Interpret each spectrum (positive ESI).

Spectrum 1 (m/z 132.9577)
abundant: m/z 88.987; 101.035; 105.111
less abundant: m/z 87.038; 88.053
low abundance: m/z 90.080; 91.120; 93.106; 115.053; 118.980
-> Likely inorganic or metal-containing ion. A better scan would help confirm this. RT = 10.4 min

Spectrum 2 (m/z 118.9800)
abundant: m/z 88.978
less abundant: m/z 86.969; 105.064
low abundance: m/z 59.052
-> Likely inorganic or metal-containing ion. A better scan would help confirm this. RT = 10.4 min

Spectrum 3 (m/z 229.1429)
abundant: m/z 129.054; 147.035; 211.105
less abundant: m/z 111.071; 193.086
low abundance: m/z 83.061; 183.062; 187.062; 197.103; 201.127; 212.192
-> Best ion formula, uncertain: C12H21O4+. A better scan would help confirm this. Some main peaks are unassigned, so the spectrum may be mixed. RT = 10.4 min

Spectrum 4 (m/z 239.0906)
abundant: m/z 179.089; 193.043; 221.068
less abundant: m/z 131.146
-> Best ion formula, uncertain: C12H15O5+. A better scan would help confirm this. Some main peaks are unassigned, so the spectrum may be mixed. RT = 10.4 min

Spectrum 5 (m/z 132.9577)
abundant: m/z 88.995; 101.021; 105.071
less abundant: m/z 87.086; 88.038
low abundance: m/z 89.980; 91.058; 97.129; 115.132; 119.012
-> Likely inorganic or metal-containing ion. A better scan would help confirm this. RT = 10.4 min

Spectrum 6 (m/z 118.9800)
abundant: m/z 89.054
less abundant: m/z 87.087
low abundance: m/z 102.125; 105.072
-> Likely inorganic or metal-containing ion. A better scan would help confirm this. RT = 10.4 min

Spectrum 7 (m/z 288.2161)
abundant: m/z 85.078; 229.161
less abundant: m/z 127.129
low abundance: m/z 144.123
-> Best ion formula, uncertain: C15H30NO4+. A better scan would help confirm this. Some main peaks are unassigned, so the spectrum may be mixed. RT = 10.4 min

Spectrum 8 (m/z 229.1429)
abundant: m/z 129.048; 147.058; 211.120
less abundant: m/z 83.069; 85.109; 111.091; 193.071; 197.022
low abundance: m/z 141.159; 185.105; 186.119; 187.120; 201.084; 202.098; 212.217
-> The ion is C12H21O4+. A better scan would help confirm this. Some main peaks are unassigned, so the spectrum may be mixed. RT = 10.4 min

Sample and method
Species: Homo sapiens
Mass spectrometer: LTQ Orbitrap Velos (Thermo Scientific)
Material: maternal plasma
Dataset: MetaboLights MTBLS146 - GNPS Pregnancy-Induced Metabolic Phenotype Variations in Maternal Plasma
